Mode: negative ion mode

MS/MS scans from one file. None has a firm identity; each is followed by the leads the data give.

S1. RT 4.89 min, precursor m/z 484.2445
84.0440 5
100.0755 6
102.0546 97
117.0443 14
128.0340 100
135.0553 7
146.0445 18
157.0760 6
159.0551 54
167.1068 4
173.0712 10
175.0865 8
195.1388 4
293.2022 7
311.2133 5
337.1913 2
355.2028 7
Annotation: Likely formula C26H35N3O6 ([M-H]-, ion C26H34N3O6-).

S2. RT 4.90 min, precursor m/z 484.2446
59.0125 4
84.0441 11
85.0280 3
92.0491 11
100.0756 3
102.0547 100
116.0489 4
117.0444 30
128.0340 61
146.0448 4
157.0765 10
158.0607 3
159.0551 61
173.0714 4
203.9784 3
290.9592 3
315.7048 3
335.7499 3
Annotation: Likely formula C26H35N3O6 ([M-H]-, ion C26H34N3O6-).

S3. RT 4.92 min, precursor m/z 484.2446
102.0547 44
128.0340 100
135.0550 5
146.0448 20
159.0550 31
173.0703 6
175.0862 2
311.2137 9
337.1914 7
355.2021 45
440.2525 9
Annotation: The ion is C26H34N3O6-.

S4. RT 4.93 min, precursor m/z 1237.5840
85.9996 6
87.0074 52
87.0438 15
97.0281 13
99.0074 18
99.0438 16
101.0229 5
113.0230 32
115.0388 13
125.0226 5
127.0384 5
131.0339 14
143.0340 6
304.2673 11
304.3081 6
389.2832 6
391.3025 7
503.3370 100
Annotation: The ion is C58H93O28-.

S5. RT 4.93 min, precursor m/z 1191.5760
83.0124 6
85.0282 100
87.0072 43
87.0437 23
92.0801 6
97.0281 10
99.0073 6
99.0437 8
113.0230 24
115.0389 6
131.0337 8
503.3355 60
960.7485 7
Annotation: The ion is C57H91O26-. Another ion of the same compound would help confirm this.

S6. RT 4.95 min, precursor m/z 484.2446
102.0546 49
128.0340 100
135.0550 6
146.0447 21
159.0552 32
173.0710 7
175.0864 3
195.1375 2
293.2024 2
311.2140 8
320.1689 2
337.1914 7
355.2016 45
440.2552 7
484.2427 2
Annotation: The ion is C26H34N3O6-.

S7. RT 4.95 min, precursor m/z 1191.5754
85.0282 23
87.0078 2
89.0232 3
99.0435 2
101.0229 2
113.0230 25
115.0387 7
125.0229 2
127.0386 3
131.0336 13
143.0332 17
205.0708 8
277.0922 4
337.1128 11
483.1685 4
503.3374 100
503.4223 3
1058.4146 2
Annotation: Likely formula C56H90O24 ([M+HCOO]-, ion C57H91O26-). Class: Prenol lipids. Estimated probability 0.75.
Peak assignments: 205.0708 = C8H13O6- | 337.1128 = C13H21O10- | 483.1685 = C26H27O9- | 503.3374 = C30H47O6-

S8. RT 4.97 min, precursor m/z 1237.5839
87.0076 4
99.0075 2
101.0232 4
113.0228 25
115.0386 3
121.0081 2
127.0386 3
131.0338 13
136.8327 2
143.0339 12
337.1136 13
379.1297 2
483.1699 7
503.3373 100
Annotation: Tentatively CC1OC(OC2C(O)COC(OC3C(C)OC(OC4C(OC(=O)C56CCC(C)(C)CC5C5=CCC7C8(C)CC(O)C(OC9OC(CO)C(O)C(O)C9O)C(CO)(CO)C8C(O)CC7(C)C5(C)CC6)OCC(O)C4O)C(O)C3O)C2O)C(O)C(O)C1O or a related isomer (C58H94O28, [M-H]-). Class: Prenol lipids. Estimated probability 0.52.
Peak assignments: 337.1136 = C13H21O10- | 483.1699 = C19H31O14- | 503.3373 = C30H47O6-

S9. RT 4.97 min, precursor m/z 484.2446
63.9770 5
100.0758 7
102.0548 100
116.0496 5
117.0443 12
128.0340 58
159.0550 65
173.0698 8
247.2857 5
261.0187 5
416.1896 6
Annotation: Likely formula C26H35N3O6 ([M-H]-, ion C26H34N3O6-).

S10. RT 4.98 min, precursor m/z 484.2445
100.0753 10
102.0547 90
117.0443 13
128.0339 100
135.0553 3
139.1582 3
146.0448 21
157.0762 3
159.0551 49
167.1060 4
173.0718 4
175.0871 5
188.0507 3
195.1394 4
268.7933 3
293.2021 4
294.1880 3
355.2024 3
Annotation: Likely formula C26H35N3O6 ([M-H]-, ion C26H34N3O6-).

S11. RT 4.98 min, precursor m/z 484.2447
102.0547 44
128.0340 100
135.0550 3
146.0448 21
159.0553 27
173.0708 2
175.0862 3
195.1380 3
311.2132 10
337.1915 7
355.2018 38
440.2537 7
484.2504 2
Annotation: The ion is C26H34N3O6-.

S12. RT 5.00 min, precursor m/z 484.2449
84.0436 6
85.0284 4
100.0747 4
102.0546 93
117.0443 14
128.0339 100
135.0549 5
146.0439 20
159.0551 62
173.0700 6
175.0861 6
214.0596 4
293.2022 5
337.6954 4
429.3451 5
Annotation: Likely formula C26H35N3O6 ([M-H]-, ion C26H34N3O6-).

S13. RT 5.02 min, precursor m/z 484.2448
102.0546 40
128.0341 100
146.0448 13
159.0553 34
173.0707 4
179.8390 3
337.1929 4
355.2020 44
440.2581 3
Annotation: The ion is C26H34N3O6-.

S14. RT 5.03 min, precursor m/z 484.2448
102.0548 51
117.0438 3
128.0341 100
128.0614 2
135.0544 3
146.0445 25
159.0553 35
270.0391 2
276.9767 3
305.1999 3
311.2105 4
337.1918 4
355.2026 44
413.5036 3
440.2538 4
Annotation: The ion is C26H34N3O6-.

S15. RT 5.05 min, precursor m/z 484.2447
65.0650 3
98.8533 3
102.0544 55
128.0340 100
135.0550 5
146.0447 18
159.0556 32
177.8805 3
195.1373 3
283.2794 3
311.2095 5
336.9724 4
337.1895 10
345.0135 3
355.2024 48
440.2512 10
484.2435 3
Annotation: The ion is C26H34N3O6-.
